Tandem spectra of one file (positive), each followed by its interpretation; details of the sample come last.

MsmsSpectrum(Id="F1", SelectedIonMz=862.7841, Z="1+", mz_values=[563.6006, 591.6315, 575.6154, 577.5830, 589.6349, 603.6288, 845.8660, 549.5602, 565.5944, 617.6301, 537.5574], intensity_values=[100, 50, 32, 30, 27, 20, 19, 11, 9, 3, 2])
Tentative composition C54H104NO6+. RT 27.9 min.
Peak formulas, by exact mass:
- 575.6154: C40H79O+
- 565.5944: C38H77O2+
- 549.5602: C37H73O2+

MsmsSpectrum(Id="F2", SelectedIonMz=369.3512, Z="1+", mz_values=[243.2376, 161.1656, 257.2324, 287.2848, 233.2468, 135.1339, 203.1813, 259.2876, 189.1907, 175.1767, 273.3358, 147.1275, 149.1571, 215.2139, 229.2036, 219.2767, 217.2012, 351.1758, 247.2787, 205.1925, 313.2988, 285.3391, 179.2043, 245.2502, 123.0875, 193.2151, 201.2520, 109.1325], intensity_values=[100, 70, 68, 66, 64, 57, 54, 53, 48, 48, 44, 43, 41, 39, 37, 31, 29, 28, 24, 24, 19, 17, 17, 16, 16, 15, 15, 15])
The ion is C27H45+. This scan alone may not settle the call. Much of the strong signal is not assigned to this ion. RT 31.5 min.

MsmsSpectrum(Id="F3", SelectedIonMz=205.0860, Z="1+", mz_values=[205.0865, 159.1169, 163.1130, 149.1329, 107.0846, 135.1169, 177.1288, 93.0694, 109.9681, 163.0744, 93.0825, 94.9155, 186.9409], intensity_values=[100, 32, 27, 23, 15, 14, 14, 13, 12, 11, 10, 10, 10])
Tentative composition C12H13O3+. This scan alone may not settle the call. RT 29.3 min.

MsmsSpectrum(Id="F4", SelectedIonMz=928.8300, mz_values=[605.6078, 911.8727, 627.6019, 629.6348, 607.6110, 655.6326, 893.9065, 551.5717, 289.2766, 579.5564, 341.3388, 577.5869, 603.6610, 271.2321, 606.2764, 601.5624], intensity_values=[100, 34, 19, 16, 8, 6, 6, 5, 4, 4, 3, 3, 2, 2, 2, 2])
Tentative composition C59H110NO6+. RT 28.7 min.

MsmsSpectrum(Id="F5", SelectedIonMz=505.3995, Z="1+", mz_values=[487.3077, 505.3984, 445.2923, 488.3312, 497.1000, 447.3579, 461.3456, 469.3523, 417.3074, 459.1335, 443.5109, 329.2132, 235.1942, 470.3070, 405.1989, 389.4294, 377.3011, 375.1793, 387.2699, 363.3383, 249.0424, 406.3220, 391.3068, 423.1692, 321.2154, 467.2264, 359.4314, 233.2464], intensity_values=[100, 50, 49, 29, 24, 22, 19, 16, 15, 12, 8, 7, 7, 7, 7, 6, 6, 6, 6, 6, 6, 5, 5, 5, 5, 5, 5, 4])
Tentative composition C30H53N2O4+. This scan alone may not settle the call. Much of the strong signal is not assigned to this ion. RT 30.7 min.

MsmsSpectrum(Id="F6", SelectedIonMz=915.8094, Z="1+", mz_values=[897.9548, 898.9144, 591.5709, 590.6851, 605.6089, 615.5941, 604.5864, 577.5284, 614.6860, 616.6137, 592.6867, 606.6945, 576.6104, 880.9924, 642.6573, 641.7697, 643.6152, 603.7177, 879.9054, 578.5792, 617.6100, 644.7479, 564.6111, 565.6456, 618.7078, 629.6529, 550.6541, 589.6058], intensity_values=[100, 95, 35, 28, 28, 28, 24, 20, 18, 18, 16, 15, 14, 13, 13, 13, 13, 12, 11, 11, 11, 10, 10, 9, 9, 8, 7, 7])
Tentative composition C57H107N2O6+. This ion alone may not settle the call. RT 27.8 min.

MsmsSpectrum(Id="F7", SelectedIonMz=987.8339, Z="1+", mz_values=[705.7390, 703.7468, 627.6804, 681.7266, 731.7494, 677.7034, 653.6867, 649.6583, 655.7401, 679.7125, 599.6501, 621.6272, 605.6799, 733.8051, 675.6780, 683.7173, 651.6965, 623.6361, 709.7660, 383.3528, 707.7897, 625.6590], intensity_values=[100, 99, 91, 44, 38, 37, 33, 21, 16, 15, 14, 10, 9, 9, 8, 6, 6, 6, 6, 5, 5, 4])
The ion is C63H112NaO6+. This ion alone may not settle the call. RT 29.2 min.

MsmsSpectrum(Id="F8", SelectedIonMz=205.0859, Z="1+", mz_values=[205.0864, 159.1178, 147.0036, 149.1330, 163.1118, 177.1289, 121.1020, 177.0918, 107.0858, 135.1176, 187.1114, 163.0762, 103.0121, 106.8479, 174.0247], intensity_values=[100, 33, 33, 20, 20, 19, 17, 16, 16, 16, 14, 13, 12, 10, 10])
Tentative composition C12H13O3+. This scan alone may not settle the call. RT 30.5 min.

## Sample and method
Organism: Homo sapiens
Mass spectrometer: LTQ Orbitrap Velos
This injection: treatment: Ebola virus infection; extract: chloroform/methanol lipid phase (MPLEx); time: 48 h; material: hepatocarcinoma cell line cells; method: lipidomics LC-MS/MS positive mode, LTQ Orbitrap Velos
Title: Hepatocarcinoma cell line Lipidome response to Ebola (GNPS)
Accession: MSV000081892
